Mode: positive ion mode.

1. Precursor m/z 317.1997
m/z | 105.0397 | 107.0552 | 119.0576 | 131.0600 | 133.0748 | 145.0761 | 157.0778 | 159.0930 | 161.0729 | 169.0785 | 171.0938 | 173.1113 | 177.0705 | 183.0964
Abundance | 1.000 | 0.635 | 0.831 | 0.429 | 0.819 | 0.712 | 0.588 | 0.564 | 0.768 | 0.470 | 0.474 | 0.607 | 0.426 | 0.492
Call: Low-mass fragments fit 145.0761 C9H9N2+, 131.0600 C8H7N2+. No formula scored well. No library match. Retention 0.0 min.

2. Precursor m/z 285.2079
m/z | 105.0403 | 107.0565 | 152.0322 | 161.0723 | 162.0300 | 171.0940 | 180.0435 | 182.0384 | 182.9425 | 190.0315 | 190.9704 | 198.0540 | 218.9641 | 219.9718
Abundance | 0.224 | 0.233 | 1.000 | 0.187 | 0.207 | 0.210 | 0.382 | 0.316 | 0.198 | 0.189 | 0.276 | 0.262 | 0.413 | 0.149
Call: Reads as inorganic or metal-containing ion. This scan alone may not settle the call. Estimated probability 0.78. Retention 0.2 min.

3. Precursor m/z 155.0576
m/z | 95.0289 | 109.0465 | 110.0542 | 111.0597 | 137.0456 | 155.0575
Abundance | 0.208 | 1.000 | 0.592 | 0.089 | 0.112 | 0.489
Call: Precursor loses H2O to 137.0456. Low-mass fragments fit 137.0456 C5H5N4O+. No formula scored well. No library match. Retention 0.3 min.

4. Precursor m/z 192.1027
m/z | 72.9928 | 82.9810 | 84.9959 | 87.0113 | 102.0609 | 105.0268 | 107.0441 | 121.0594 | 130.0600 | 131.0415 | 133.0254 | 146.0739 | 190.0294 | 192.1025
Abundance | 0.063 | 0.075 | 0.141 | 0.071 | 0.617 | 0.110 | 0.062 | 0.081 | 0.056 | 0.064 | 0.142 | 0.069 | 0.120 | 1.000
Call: Tentative composition C11H14NO2+. Much of the strong signal is not assigned to this ion. Retention 0.3 min.

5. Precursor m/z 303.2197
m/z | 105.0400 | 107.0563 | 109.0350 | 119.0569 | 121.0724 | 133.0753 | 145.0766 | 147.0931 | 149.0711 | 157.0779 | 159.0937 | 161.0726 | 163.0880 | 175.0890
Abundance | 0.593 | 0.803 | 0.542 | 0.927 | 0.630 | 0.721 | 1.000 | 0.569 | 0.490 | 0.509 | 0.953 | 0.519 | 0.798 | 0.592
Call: No formula scored well. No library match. Retention 0.6 min.

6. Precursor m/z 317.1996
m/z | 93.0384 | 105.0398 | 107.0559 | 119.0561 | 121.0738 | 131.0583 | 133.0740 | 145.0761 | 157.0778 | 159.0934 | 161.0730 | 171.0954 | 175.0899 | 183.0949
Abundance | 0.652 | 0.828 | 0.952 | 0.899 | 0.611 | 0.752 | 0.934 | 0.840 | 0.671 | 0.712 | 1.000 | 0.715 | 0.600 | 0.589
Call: Low-mass fragments fit 145.0761 C9H9N2+. No formula scored well. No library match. Retention 0.7 min.

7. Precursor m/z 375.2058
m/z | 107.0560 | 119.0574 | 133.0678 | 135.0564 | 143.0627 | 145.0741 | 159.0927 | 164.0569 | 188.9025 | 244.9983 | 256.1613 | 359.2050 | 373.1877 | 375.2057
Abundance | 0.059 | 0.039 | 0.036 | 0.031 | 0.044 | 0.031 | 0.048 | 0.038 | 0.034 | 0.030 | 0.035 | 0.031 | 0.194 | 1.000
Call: Tentative composition C24H27N2O2+. This scan alone may not settle the call. Retention 1.2 min.

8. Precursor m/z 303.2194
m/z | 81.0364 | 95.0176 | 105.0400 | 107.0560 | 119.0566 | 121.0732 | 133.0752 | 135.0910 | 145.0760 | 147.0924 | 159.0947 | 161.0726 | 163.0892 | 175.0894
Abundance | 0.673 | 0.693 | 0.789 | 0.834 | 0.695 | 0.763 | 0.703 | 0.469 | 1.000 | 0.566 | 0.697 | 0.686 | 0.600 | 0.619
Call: Low-mass fragments fit 145.0760 C9H9N2+. No formula scored well. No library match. Retention 1.2 min.

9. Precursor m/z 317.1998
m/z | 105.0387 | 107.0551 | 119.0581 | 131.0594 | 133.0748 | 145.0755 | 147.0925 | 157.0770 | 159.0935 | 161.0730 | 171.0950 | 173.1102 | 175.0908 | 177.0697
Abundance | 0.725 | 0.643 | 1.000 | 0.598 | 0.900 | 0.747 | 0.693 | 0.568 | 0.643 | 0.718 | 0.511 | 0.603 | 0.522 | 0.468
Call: Low-mass fragments fit 145.0755 C9H9N2+. No formula scored well. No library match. Retention 1.2 min.

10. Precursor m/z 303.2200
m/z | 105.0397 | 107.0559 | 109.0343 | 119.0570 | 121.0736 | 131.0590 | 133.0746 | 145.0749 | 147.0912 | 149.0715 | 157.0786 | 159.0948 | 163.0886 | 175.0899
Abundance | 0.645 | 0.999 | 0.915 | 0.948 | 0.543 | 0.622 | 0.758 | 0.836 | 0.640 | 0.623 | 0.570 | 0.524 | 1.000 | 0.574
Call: No formula scored well. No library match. Retention 1.8 min.

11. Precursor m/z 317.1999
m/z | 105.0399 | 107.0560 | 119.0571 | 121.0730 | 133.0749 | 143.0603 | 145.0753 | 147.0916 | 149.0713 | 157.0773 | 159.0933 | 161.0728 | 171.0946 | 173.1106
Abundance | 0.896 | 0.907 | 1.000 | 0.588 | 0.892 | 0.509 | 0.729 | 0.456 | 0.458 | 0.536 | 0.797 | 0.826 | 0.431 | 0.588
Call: Low-mass fragments fit 147.0916 C9H11N2+, 143.0603 C9H7N2+. No formula scored well. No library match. Retention 1.8 min.

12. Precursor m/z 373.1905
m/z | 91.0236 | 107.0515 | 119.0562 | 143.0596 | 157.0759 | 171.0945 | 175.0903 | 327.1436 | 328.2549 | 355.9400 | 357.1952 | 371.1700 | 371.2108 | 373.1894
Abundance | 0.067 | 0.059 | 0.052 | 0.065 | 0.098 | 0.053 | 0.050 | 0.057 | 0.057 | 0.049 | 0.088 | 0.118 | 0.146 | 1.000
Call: Tentative composition C24H25N2O2+. This scan alone may not settle the call. Retention 2.1 min.

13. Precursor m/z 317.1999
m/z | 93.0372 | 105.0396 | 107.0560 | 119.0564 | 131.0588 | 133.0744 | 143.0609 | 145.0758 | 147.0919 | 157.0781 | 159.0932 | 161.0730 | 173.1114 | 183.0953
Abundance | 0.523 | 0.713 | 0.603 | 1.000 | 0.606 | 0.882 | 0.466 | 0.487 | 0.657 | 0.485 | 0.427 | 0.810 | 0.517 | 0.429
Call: Low-mass fragments fit 147.0919 C9H11N2+, 145.0758 C9H9N2+, 143.0609 C9H7N2+. No formula scored well. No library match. Retention 2.5 min.

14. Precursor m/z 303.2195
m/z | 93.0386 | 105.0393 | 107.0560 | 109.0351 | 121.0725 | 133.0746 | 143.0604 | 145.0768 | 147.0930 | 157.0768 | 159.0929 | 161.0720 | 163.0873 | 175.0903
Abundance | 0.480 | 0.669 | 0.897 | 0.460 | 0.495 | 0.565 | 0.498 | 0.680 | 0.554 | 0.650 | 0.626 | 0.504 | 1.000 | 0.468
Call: Low-mass fragments fit 143.0604 C9H7N2+. No formula scored well. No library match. Retention 2.5 min.

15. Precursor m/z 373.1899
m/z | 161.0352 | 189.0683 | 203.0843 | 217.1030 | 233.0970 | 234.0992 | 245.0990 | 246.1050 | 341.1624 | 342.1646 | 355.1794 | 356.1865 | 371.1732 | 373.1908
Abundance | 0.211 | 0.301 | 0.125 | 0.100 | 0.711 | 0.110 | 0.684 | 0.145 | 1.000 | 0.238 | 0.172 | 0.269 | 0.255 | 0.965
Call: Precursor loses H2O to 355.1794, CH4O to 341.1624. No formula scored well. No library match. Retention 2.6 min.

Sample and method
Sample origin: Sarcophyton trocheliophorum
Instrument: maXis
Extract: dichloromethane-methanol (1:1)
Setting: Short Drop-Off, outer slope
Method: C18 reverse phase, ESI positive, maXis
Material: soft coral crude extract
Latitude and longitude as deposited: 7.26 N, 134.52 E
Dataset: Sarcophyton coral samples from Palau
